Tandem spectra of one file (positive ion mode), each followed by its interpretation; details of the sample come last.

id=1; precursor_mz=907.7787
578.5263 (67);
579.5300 (101) (C35H72NaO4+);
580.5297 (69);
603.5336 (80);
604.5400 (324);
605.5450 (638) (C37H74NaO4+);
606.5522 (928);
607.5599 (1000) (C37H76NaO4+);
608.5627 (784);
625.5198 (52);
632.5709 (51);
633.5734 (103);
634.5751 (92);
890.8179 (69)
$$$$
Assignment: Ion formula probably C57H104NaO6+. RT = 10.8 min

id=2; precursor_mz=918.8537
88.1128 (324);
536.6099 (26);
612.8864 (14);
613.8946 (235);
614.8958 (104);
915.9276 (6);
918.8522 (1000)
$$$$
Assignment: Ion formula probably C58H112NO6+. RT = 10.3 min

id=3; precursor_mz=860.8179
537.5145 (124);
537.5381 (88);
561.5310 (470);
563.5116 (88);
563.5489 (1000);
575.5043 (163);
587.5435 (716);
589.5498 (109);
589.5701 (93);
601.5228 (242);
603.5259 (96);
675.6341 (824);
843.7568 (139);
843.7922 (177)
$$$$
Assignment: Ion formula probably C55H106NO5+. This scan alone may not settle the call. RT = 10.8 min

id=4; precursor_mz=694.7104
263.2762 (19);
281.2842 (31) (C19H37O+);
282.3178 (26);
319.3331 (25);
323.3318 (61) (C22H43O+);
337.3461 (53) (C23H45O+);
338.3795 (33) (C23H48N+);
379.3940 (79) (C26H51O+);
579.5351 (346);
606.6620 (31);
634.6580 (54);
676.6979 (214) (C45H90NO2+);
692.5096 (13);
694.7098 (1000) (precursor)
$$$$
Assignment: Ion formula probably C45H92NO3+. RT = 10.7 min

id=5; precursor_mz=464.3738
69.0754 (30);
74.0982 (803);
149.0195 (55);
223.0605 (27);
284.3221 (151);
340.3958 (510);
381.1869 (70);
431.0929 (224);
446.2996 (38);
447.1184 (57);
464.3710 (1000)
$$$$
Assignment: Ion formula probably C28H50NO4+. This scan alone may not settle the call. RT = 9.8 min

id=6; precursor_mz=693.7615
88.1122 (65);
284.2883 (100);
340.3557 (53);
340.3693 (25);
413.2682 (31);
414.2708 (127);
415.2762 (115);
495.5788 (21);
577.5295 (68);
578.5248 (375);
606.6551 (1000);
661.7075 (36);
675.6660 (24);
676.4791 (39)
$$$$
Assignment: Likely inorganic or metal-containing ion. This scan alone may not settle the call. RT = 9.8 min

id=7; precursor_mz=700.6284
55.0204 (10);
115.0216 (20);
143.0162 (143) (C6H7O2S+);
161.0287 (26);
413.3081 (236);
431.3199 (46) (C24H47O4S+);
508.5875 (14);
537.4899 (12);
602.5289 (48);
683.6027 (1000) (C42H83O4S+);
700.6254 (625) (precursor)
$$$$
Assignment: [M+NH4]+ of C42H82O4S; a weak lead is octadecyl 3-(3-octadecoxy-3-oxopropyl)sulfanylpropanoate, CCCCCCCCCCCCCCCCCCOC(=O)CCSCCC(=O)OCCCCCCCCCCCCCCCCCC or something close to it. RT = 10.0 min.
Ranked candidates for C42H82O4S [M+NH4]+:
octadecyl 3-(3-octadecoxy-3-oxopropyl)sulfanylpropanoate, CCCCCCCCCCCCCCCCCCOC(=O)CCSCCC(=O)OCCCCCCCCCCCCCCCCCC: 52%
CC(C)CCCCCCCCCCCCCCCOC(=O)CCSCCC(=O)OCCCCCCCCCCCCCCCC(C)C: 11%
none of these: 37%

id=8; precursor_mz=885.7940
339.2905 (6);
341.3062 (5);
527.4873 (9);
545.4965 (8) (C36H65O3+);
601.5181 (123) (C39H69O4+);
603.5350 (181) (C39H71O4+);
605.5540 (23) (C39H73O4+);
629.5547 (11) (C41H73O4+);
867.7882 (33);
885.7964 (1000) (precursor)
$$$$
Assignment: Ion formula probably C57H105O6+. RT = 10.6 min

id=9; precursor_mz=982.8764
88.1121 (13);
102.1285 (192);
184.0714 (44);
536.6070 (12);
592.6540 (17);
625.5454 (12);
636.5461 (16);
637.5494 (18);
650.5127 (20);
821.8074 (14) (C57H105O2+);
848.7605 (14);
906.8709 (18) (C61H112NO3+);
965.7726 (17);
982.8785 (1000) (precursor)
$$$$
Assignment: The ion is C63H116NO6+. Likely class: Glycerolipids. This scan alone may not settle the call. RT = 10.3 min

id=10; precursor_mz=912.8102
589.5217 (36) (C38H69O4+);
599.5023 (107) (C39H67O4+);
601.5242 (41);
607.8622 (30);
608.8599 (137);
609.8680 (128);
610.8761 (82);
611.8787 (62);
612.8869 (36);
613.5201 (84) (C40H69O4+);
615.5364 (200) (C40H71O4+);
627.5356 (29) (C41H71O4+);
895.7806 (120) (C58H103O6+);
912.8069 (1000) (precursor)
$$$$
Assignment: Ion formula probably C58H106NO6+. RT = 10.4 min

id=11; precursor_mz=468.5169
254.2846 (8);
272.2955 (280) (C17H38NO+);
282.3146 (7);
300.3272 (26) (C19H42NO+);
324.3606 (7);
338.3789 (235) (C23H48N+);
339.3858 (30);
340.3945 (101) (C23H50N+);
356.3899 (275) (C23H50NO+);
424.4905 (16) (C29H62N+);
468.5148 (1000) (precursor)
$$$$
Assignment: Ion C31H66NO+, likely [M]+ of C31H66NO; structure open. RT = 10.0 min

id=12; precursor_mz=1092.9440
264.2685 (34);
427.3091 (14);
618.6199 (18);
630.6196 (155) (C42H80NO2+);
632.6392 (20);
648.6319 (148) (C42H82NO3+);
666.6409 (22);
1074.9344 (1000) (C66H124NO9+);
1075.9355 (10);
1092.9420 (328) (precursor)
$$$$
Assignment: Ion C66H126NO10+, likely [M+H]+ of C66H125NO10; structure open. RT = 10.0 min.
Ranked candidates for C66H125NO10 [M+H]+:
CCCCCCC=CCCCCCCCCCC(=O)OC1C(OCC(NC(=O)C(O)CCCCCCCCCCCCCCCCCCCCCC)C(O)C=CCCCCCCCCCCCCC)OC(CO)C(O)C1O: 15%
none of these: 85%

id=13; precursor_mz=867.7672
253.2528 (11);
579.5380 (546) (C37H71O4+);
580.5417 (1000)
$$$$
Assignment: Ion formula probably C53H103O8+. RT = 11.0 min

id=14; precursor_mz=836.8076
535.5196 (37);
537.5253 (387) (C35H69O3+);
549.4853 (64);
551.5073 (77) (C35H67O4+);
563.5427 (1000) (C37H71O3+);
565.5607 (176);
577.5191 (159);
591.5597 (40);
651.5421 (91);
777.5887 (58);
777.6231 (52);
819.7900 (73);
819.8179 (37);
836.8013 (880) (precursor)
$$$$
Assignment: Ion formula probably C53H106NO5+. RT = 11.0 min

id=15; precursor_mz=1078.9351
184.0740 (19);
508.5822 (470) (C35H74N+);
509.5874 (19);
616.5922 (12);
616.6149 (17);
632.6349 (35) (C42H82NO2+);
633.6423 (57);
634.6346 (74);
649.6428 (14);
650.6508 (54);
651.6501 (124);
652.6544 (129) (C46H84O+•);
1060.9121 (346) (C65H122NO9+);
1078.9463 (1000)
$$$$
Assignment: Ion C65H124NO10+, likely [M+H]+ of C65H123NO10; structure open. Likely class: Sphingolipids. This scan alone may not settle the call. RT = 10.0 min.
Ranked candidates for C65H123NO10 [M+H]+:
CCCCCCC=CCCCCCCCCCC(=O)OC1C(OCC(NC(=O)C(O)CCCCCCCCCCCCCCCCCCCCCC)C(O)C=CCCCCCCCCCCCC)OC(CO)C(O)C1O: 18%
none of these: 82%

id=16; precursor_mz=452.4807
57.0723 (12);
300.3296 (126);
310.3462 (35);
312.3626 (16);
328.3581 (1000) (C21H46NO+);
452.4865 (579) (precursor)
$$$$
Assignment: Ion formula probably C30H62NO+. This scan alone may not settle the call. RT = 10.1 min

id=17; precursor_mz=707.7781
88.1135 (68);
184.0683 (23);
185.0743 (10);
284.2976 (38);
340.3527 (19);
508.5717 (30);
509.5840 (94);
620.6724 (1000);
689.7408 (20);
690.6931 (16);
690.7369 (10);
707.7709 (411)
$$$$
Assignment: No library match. Ranked ion formulas (unconfirmed): C47H99N2O+ 0.14. RT = 9.9 min

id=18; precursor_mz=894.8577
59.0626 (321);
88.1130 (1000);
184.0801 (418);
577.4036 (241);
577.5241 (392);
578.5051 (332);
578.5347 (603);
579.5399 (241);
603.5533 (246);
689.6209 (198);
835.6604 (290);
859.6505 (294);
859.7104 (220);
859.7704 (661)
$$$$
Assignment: The ion is C56H112NO6+. This scan alone may not settle the call. RT = 10.6 min

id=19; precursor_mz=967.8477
59.0620 (30);
577.5193 (9);
603.5358 (21) (C39H71O4+);
625.5311 (10);
866.7726 (55) (C60H100NO2+);
882.7629 (399);
885.7787 (15);
907.7396 (14);
907.7809 (47);
907.8342 (7);
909.7939 (35) (C59H105O6+);
909.8215 (12);
923.7723 (31);
967.8459 (1000) (precursor)
$$$$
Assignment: Ion formula probably C61H111N2O6+. Another ion of the same compound would help confirm this. RT = 10.6 min

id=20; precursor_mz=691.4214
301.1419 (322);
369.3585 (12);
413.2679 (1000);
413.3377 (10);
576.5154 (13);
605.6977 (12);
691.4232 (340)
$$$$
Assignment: Ion formula probably C40H60NaO8+. This scan alone may not settle the call. RT = 11.1 min

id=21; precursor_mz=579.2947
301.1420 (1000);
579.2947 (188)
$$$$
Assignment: Ion formula probably C32H44NaO8+. This scan alone may not settle the call. RT = 11.0 min

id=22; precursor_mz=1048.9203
264.2685 (70) (C18H34N+);
401.2943 (11);
586.5900 (28);
604.6050 (54) (C40H78NO2+);
612.6120 (48) (C42H78NO+);
630.6191 (123) (C42H80NO2+);
648.6307 (19);
1030.9069 (1000) (C64H120NO8+);
1048.9161 (494) (precursor)
$$$$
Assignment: Ion formula probably C64H122NO9+. RT = 9.8 min

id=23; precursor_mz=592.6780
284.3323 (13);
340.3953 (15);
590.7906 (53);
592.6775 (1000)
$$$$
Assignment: Ion formula probably C41H86N+. RT = 11.0 min

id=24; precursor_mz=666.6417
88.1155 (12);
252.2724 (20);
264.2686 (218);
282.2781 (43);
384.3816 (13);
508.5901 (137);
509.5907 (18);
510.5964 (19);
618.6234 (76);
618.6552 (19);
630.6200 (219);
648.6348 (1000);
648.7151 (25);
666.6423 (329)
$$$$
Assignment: Ion formula probably C42H84NO4+. Another ion of the same compound would help confirm this. RT = 10.0 min

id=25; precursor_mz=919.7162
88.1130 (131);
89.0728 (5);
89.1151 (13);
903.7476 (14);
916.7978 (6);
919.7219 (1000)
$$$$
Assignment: The ion is C57H100KO6+. Another ion of the same compound would help confirm this. RT = 10.3 min

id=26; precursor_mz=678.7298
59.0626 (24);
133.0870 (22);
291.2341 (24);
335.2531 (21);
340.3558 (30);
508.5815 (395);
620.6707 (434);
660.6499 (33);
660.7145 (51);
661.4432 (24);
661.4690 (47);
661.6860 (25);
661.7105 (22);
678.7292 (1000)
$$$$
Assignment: Likely inorganic or metal-containing ion. RT = 9.9 min

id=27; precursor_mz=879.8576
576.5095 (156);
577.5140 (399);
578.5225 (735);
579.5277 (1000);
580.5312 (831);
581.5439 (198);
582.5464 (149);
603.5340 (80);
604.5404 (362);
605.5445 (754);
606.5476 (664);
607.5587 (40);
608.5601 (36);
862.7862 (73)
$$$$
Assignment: Ion formula probably C56H112NO5+. What was isolated is the M+1 isotope of that ion. RT = 10.6 min

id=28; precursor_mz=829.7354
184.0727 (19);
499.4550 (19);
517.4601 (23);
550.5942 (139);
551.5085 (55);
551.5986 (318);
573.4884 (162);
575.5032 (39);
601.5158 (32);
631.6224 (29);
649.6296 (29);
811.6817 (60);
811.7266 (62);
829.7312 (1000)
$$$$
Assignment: The ion is C53H97O6+. This scan alone may not settle the call. RT = 10.2 min

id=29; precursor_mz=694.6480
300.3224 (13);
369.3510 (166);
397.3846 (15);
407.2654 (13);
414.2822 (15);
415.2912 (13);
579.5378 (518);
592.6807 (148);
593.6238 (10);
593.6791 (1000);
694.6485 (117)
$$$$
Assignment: Likely inorganic or metal-containing ion. RT = 11.1 min

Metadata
Organism or sample type: Mus musculus
Study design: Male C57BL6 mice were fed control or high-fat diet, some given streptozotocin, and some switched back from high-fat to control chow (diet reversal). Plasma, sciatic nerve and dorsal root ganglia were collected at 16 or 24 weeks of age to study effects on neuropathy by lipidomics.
This injection: material: dorsal root ganglia; time: 24 weeks of age; strain: C57BL/6; treatment: high-fat diet plus streptozotocin
Title: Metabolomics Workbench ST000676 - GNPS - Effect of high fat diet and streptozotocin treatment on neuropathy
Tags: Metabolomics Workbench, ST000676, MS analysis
